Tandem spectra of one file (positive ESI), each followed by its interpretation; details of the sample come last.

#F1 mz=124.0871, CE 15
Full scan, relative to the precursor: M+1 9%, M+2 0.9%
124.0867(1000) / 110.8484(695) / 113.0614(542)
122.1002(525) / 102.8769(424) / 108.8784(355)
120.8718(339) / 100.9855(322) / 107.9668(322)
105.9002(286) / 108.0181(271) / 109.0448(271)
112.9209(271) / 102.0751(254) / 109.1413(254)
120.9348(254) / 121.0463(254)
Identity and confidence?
The ion is C6H10N3+. A better scan would help confirm this. Some main peaks are unassigned, so the spectrum may be mixed. Retention time: 11.7 min.

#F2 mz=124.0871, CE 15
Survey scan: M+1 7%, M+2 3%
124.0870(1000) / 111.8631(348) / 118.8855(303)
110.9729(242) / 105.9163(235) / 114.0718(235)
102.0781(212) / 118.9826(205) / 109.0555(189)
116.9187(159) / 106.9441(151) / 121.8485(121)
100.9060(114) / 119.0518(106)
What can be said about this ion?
Ion formula probably C6H10N3+. A better scan would help confirm this. Some main peaks are unassigned, so the spectrum may be mixed. Retention time: 10.0 min.

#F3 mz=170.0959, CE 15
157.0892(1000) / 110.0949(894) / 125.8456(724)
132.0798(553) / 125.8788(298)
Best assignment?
Ion formula probably C12H12N+. A better scan would help confirm this. The spectrum may be mixed. Retention time: 9.2 min.

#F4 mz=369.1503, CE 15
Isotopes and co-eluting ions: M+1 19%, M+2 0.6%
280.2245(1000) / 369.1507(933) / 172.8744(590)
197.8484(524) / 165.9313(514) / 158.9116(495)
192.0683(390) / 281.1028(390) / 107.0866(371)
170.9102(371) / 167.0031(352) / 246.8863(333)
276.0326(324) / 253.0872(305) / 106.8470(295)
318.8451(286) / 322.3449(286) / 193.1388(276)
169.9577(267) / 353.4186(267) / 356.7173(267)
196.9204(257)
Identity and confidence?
Ion formula probably C16H26NaO8+. A better scan would help confirm this. Some main peaks are unassigned, so the spectrum may be mixed. Retention time: 4.9 min.

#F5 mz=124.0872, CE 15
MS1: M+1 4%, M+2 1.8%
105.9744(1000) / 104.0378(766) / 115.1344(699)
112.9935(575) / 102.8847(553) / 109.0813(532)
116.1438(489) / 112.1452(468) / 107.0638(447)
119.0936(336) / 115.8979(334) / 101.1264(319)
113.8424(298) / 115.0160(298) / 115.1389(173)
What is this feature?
The ion is C6H10N3+. A better scan would help confirm this. Some main peaks are unassigned, so the spectrum may be mixed. Retention time: 11.2 min.

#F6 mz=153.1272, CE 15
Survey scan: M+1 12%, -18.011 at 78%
107.0861(1000) = C8H11+ (C2H6O lost) / 151.0546(274) / 105.0697(131) = C8H9+ (C2H8O lost)
141.0714(127) / 108.0441(114) / 135.1214(100)
Identity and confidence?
[M+H]+ of C10H16O; best candidate, uncertain: Myrtenol, CC1(C)C2CC=C(CO)C1C2. Retention time: 4.4 min.
Possible structures for C10H16O [M+H]+ (probability): Myrtenol, CC1(C)C2CC=C(CO)C1C2: 0.52; Pulegone, CC(C)=C1CCC(C)CC1=O: 0.06; other: 0.42

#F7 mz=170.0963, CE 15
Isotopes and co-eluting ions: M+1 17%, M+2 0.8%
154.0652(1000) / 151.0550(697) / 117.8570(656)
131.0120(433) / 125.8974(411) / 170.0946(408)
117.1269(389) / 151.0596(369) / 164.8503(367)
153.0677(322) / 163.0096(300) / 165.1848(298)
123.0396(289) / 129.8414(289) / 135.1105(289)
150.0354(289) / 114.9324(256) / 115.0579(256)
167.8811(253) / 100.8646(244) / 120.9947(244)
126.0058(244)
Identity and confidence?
Ion formula probably C12H12N+. Some main peaks are unassigned, so the spectrum may be mixed. Retention time: 12.4 min.

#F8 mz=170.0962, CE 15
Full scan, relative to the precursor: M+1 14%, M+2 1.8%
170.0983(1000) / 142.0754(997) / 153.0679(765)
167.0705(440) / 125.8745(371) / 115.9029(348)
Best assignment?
The ion is C12H12N+. A better scan would help confirm this. Retention time: 9.4 min.

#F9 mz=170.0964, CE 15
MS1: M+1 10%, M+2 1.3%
132.0801(1000) = C9H10N+ (C3H2 lost) / 168.0818(846) / 132.0694(410)
145.0879(359) / 144.0803(333) = C10H10N+ (C2H2 lost) / 170.0943(333)
142.0650(292) = C10H8N+ (C2H4 lost) / 103.0544(282) = C8H7+ (C4H5N lost) / 129.0562(282)
155.0750(269) / 151.0571(256) / 127.0524(253)
142.0728(252) / 164.1122(205) / 116.0614(179)
What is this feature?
Ion formula probably C12H12N+. Retention time: 11.6 min.

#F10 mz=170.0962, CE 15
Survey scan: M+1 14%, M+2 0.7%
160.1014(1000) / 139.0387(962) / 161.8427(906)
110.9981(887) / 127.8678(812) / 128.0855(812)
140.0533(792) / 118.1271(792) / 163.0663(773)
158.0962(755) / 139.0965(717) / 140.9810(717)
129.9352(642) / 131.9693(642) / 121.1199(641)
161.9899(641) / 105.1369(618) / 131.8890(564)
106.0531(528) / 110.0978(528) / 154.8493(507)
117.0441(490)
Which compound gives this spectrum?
The ion is C12H12N+. A better scan would help confirm this. Some main peaks are unassigned, so the spectrum may be mixed. Retention time: 11.9 min.

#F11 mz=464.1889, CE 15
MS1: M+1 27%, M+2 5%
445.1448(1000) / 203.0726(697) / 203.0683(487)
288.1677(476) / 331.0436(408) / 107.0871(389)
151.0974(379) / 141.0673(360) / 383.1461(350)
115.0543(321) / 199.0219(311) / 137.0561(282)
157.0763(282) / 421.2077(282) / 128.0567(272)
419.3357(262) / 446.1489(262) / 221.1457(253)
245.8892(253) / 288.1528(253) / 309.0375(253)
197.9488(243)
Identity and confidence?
The ion is C23H30NO9+. A better scan would help confirm this. Some main peaks are unassigned, so the spectrum may be mixed. Retention time: 5.9 min.

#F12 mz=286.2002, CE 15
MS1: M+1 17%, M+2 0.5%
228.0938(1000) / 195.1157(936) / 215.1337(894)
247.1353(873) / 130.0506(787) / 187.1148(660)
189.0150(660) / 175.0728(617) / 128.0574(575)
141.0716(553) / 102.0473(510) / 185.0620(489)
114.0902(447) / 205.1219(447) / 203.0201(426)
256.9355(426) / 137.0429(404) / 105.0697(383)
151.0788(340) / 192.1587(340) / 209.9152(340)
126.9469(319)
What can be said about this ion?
The ion is C15H28NO4+. A better scan would help confirm this. Some main peaks are unassigned, so the spectrum may be mixed. Retention time: 5.4 min.

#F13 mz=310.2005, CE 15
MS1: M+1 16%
310.2009(1000) = C17H28NO4+ (precursor) / 144.1020(403) = C7H14NO2+ / 121.1012(310) = C9H13+
149.0950(139) = C10H13O+ / 131.0863(139) = C10H11+ / 251.1282(126) = C14H19O4+ (C3H9N lost)
107.0490(124) = C7H7O+ / 132.0903(75) / 145.1053(66)
129.0777(62) / 107.0860(56) = C8H11+ / 105.0703(56) = C8H9+
129.0704(47) = C10H9+ / 228.9995(47) / 120.0577(44)
108.0532(37) / 116.0633(37) / 252.1314(36)
150.1003(32) / 251.1219(32) / 109.1005(31) = C8H13+
103.0547(29) = C8H7+
Annotation?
Tentatively the lipid CAR 10:3 (C17H27NO4, [M+H]+). Retention time: 6.4 min.

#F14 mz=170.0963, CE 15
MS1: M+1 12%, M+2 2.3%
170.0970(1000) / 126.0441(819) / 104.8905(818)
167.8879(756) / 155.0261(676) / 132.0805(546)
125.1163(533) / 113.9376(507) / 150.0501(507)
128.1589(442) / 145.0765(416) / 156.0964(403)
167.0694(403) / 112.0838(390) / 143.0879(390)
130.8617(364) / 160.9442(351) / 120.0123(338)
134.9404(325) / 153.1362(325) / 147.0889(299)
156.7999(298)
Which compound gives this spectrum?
The ion is C12H12N+. A better scan would help confirm this. Some main peaks are unassigned, so the spectrum may be mixed. Retention time: 10.0 min.

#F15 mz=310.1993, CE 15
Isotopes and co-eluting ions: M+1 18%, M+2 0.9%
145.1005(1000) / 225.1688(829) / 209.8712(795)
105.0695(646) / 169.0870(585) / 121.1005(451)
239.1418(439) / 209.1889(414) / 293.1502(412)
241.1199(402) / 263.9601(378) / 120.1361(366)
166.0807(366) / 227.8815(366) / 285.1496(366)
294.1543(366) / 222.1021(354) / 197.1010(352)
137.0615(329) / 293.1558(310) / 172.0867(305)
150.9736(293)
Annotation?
Ion formula probably C17H28NO4+. A better scan would help confirm this. Some main peaks are unassigned, so the spectrum may be mixed. Retention time: 5.9 min.

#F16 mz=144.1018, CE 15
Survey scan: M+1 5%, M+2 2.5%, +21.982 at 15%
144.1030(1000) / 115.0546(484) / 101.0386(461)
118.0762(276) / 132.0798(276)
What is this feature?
Ion formula probably C7H14NO2+. Retention time: 10.7 min.

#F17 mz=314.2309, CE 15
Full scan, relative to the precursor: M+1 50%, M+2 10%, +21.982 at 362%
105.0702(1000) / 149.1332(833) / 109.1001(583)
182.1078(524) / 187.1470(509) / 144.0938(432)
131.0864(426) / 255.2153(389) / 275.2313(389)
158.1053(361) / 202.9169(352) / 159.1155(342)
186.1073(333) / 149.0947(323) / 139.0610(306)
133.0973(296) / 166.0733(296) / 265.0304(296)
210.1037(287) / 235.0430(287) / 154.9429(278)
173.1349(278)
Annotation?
By mass alone: 149.1332 C11H17+, 105.0702 C8H9+. Retention time: 6.5 min.

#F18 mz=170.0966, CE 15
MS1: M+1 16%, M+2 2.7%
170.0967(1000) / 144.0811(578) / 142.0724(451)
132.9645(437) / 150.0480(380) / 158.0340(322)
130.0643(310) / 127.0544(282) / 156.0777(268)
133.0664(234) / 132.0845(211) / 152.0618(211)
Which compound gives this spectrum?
Ion formula probably C12H12N+. Retention time: 10.3 min.

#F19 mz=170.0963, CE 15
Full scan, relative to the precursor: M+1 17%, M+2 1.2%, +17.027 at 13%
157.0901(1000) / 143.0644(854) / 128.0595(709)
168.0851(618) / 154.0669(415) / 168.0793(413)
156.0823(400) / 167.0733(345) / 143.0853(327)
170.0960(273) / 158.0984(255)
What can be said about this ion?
The ion is C12H12N+. Retention time: 11.1 min.

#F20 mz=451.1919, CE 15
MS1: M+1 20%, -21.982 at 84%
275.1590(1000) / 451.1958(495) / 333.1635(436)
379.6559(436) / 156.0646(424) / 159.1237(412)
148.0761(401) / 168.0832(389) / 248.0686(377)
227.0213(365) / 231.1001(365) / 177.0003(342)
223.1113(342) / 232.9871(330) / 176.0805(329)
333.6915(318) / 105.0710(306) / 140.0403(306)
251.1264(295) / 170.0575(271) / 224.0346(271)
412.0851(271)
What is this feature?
The ion is C21H32NaO9+. This ion alone may not settle the call. Retention time: 2.8 min.

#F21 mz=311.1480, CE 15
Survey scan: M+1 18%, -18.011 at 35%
107.0858(1000) = C8H11+ / 105.0699(814) = C8H9+ / 147.1185(662)
159.1173(530) = C12H15+ / 135.1170(477) = C10H15+ / 119.0851(456) = C9H11+
143.0857(437) = C11H11+ / 157.1024(436) = C12H13+ / 161.0960(418) = C11H13O+
128.0624(359) / 229.1217(344) = C15H17O2+ (CH6O4 lost) / 247.1315(275) = C15H19O3+ (CH2O2 + H2O lost)
131.0850(264) = C10H11+ / 155.0855(249) = C12H11+ / 145.1001(245) = C11H13+
187.1147(232) / 165.1291(224) / 171.1193(212)
159.0804(203) = C11H11O+ / 142.0732(203) / 149.1324(201) = C11H17+
163.1120(191) = C11H15O+
Best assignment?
C16H23O6+; most likely C16H22O6 as [M+H]+. No structure assigned. Retention time: 4.6 min.

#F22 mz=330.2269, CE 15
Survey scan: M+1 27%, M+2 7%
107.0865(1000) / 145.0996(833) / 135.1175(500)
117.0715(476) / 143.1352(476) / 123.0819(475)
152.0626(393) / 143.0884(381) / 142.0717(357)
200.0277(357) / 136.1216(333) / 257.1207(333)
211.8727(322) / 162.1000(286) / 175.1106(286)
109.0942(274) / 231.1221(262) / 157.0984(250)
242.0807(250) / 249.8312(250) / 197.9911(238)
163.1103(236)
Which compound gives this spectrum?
Ion formula probably C17H32NO5+. Some main peaks are unassigned, so the spectrum may be mixed. Retention time: 4.6 min.

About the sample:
Instrument: Waters SYNAPT G2-S
